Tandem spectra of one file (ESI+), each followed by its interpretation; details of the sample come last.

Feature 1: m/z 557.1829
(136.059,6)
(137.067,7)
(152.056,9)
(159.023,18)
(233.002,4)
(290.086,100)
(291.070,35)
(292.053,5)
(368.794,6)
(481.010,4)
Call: No formula scored well. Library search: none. It comes off at 1.1 min.

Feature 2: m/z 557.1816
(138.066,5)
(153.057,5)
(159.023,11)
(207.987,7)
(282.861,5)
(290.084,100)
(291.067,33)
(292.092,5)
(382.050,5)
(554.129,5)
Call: Best ion formula, uncertain: C20H26N10NaO8+. Another ion of the same compound would help confirm this. It comes off at 1.0 min.

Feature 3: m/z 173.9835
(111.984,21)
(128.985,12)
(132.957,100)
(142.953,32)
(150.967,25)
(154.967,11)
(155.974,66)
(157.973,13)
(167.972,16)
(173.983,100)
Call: Reads as inorganic or metal-containing ion. It comes off at 1.4 min.

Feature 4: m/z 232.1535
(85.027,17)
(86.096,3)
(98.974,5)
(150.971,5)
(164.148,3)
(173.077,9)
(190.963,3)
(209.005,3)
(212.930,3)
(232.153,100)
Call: Best ion formula, uncertain: C11H22NO4+. It comes off at 1.3 min.

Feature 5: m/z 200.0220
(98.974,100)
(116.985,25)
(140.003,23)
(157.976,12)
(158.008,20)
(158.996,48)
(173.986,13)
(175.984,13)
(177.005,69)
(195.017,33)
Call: Likely calcium adduct ion: CaC6H10NO4+. It comes off at 1.5 min.

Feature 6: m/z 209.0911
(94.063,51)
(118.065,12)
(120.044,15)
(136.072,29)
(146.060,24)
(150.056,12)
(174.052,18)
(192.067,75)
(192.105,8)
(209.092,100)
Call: The ion is C10H13N2O3+. This scan alone may not settle the call. It comes off at 1.1 min.

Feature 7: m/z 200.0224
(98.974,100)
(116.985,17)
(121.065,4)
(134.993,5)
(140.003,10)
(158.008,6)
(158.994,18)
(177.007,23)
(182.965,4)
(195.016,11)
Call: Likely calcium adduct ion: CaC6H10NO4+. It comes off at 1.4 min.

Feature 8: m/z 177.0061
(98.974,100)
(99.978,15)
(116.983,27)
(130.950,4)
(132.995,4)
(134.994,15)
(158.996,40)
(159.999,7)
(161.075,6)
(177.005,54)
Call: Reads as inorganic or metal-containing ion. It comes off at 1.4 min.

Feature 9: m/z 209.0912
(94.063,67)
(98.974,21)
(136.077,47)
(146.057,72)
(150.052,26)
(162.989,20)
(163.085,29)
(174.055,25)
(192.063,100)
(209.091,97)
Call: The ion is C10H13N2O3+. This scan alone may not settle the call. It comes off at 1.1 min.

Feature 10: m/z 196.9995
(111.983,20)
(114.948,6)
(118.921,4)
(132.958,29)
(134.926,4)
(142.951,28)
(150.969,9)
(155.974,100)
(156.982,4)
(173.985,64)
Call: Reads as inorganic or metal-containing ion. It comes off at 1.5 min.

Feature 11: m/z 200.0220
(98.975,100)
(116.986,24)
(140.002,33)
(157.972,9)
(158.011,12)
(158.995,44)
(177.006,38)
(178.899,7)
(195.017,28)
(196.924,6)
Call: Likely calcium adduct ion: CaC6H10NO4+. It comes off at 1.2 min.

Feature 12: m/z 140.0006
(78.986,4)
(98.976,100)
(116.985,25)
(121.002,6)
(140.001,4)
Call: Reads as inorganic or metal-containing ion. It comes off at 1.3 min.

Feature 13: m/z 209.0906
(94.063,23)
(118.065,26) C8H8N+
(136.073,18)
(146.059,61) C9H8NO+
(150.053,26)
(163.086,20) C9H11N2O+
(164.067,22)
(174.053,25)
(192.064,78) C10H10NO3+
(209.091,100) C10H13N2O3+ precursor
Call: [M+H]+ of C10H12N2O3, probably Kynurenine, Nc1ccccc1C(=O)CC(N)C(=O)O. Class: Organooxygen compounds. This scan alone may not settle the call. It comes off at 1.1 min.
Candidates for C10H12N2O3 [M+H]+, with the chance of each: Kynurenine, Nc1ccccc1C(=O)CC(N)C(=O)O: 88%; none of these: 12%

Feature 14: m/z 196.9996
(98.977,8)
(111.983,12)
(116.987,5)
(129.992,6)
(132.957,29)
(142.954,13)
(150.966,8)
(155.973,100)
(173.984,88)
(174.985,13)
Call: Reads as inorganic or metal-containing ion. It comes off at 1.4 min.

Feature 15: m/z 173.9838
(85.944,16)
(100.991,11)
(114.949,16)
(128.989,17)
(132.957,71)
(150.969,38)
(154.977,12)
(155.972,100) C3HClFN3Na+
(156.961,22)
(173.984,63) C3H3ClFN3NaO+ precursor
Call: Best ion formula, uncertain: C3H3ClFN3NaO+. It comes off at 1.4 min.

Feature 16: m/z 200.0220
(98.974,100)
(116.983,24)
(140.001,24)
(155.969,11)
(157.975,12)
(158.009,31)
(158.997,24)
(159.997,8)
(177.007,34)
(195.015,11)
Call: Likely calcium adduct ion: CaC6H10NO4+. It comes off at 1.3 min.

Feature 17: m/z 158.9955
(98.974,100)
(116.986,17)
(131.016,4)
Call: Reads as inorganic or metal-containing ion. It comes off at 1.2 min.

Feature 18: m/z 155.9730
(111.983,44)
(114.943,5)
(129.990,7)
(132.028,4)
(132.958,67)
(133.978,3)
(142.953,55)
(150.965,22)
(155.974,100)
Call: Reads as inorganic or metal-containing ion. It comes off at 1.5 min.

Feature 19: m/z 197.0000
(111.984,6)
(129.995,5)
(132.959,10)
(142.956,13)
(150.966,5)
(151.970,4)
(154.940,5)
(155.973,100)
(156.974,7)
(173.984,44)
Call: Reads as inorganic or metal-containing ion. It comes off at 1.4 min.

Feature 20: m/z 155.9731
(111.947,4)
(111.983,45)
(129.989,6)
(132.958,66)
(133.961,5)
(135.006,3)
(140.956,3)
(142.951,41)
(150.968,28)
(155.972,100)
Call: Reads as inorganic or metal-containing ion. It comes off at 1.5 min.

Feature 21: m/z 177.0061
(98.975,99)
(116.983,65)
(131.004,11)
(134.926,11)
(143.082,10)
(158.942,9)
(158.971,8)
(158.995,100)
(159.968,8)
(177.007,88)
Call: Reads as inorganic or metal-containing ion. It comes off at 1.4 min.

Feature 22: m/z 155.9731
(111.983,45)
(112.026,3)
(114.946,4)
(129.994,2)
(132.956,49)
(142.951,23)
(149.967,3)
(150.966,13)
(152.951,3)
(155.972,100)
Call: Reads as inorganic or metal-containing ion. It comes off at 1.5 min.

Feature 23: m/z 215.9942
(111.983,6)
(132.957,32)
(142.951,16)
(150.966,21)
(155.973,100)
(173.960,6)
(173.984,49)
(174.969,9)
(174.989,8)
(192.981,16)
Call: Reads as inorganic or metal-containing ion. It comes off at 1.1 min.

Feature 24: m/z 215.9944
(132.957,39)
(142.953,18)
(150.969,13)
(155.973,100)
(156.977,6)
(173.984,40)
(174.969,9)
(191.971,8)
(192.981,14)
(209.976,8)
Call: Reads as inorganic or metal-containing ion. It comes off at 1.2 min.

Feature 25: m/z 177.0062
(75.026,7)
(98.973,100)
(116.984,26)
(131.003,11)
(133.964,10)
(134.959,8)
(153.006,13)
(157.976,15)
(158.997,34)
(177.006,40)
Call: Reads as inorganic or metal-containing ion. It comes off at 1.4 min.

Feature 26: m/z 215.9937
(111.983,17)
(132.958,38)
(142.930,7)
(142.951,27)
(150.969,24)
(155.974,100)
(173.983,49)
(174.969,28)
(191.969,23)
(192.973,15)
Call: Reads as inorganic or metal-containing ion. It comes off at 1.1 min.

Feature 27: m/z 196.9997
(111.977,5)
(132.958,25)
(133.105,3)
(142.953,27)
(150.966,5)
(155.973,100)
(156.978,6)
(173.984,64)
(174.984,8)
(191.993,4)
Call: Reads as inorganic or metal-containing ion. It comes off at 1.4 min.

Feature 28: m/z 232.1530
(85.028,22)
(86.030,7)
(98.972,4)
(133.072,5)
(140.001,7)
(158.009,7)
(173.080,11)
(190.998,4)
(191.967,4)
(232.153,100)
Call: Best ion formula, uncertain: C11H22NO4+. It comes off at 1.3 min.

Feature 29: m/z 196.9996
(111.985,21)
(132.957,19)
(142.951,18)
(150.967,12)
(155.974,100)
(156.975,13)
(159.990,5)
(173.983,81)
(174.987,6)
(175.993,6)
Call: Reads as inorganic or metal-containing ion. It comes off at 1.4 min.

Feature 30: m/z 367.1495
(144.080,19) C10H10N+
(156.081,25) C11H10N+
(160.071,15)
(182.057,14) C9H10O4+•
(230.080,44) C13H12NO3+
(247.104,29)
(271.107,17) C15H15N2O3+
(332.112,36) C17H18NO6+
(350.124,29)
(367.147,100) C17H23N2O7+ precursor
Call: [M+H]+ of C17H22N2O7; a weak lead is Tryptophan 2-C-mannoside, NC(Cc1c(C2OC(CO)C(O)C(O)C2O)[nH]c2ccccc12)C(=O)O or something close to it. This scan alone may not settle the call. It comes off at 1.2 min.
Candidates for C17H22N2O7 [M+H]+, with the chance of each: Tryptophan 2-C-mannoside, NC(Cc1c(C2OC(CO)C(O)C(O)C2O)[nH]c2ccccc12)C(=O)O: 34%; O=C(O)C1Cc2c([nH]c3ccccc23)C(C(O)C(O)C(O)C(O)CO)N1: 8%; none of these: 58%

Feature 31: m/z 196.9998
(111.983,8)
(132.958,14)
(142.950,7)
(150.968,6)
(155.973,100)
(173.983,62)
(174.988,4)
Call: Reads as inorganic or metal-containing ion. It comes off at 1.5 min.

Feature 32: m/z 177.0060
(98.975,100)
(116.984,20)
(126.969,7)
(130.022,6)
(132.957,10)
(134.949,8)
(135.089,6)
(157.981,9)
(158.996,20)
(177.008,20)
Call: Reads as inorganic or metal-containing ion. It comes off at 1.2 min.

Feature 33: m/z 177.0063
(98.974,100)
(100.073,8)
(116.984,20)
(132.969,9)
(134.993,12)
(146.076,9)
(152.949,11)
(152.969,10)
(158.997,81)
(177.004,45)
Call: Reads as inorganic or metal-containing ion. It comes off at 1.2 min.

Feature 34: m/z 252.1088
(120.975,8)
(132.945,10)
(136.062,100) C5H6N5+
(137.065,14)
(167.023,9)
(173.954,10)
(189.012,9)
(191.975,12)
(228.952,8)
(252.106,32) C10H14N5O3+ precursor
Call: Ion C10H14N5O3+, likely [M+H]+ of C10H13N5O3; structure open. It comes off at 1.3 min.
Candidates for C10H13N5O3 [M+H]+, with the chance of each: cordycepin, Nc1ncnc2c1ncn2C1OC(CO)CC1O: 30%; 5'-deoxyadenosine, CC1OC(n2cnc3c(N)ncnc32)C(O)C1O: 7%; Deoxyadenosine, Nc1ncnc2c1ncn2C1CC(O)C(CO)O1: 5%; Oxetanocin A, Nc1ncnc2c1ncn2C1OC(CO)C1CO: 4%; none of these: 54%

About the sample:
Organism: Mus musculus
Mass spectrometer: Bruker impact HD (Q-TOF)
Study design: Metabolomics of maternal and fetal tissues and biofluids in a mouse maternal immune stimulation (MIA) model at embryonic day 17.5. Dams were injected with saline or poly(I:C), and many organs were sampled to study the fetomaternal metabolome and the microbiome's role.
Preparation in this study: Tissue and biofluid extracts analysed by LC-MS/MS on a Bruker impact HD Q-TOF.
Sample metadata: time: embryonic day 17.5
Study: Maternal and fetal metabolites during MIA (mouse) E17.5
Accession: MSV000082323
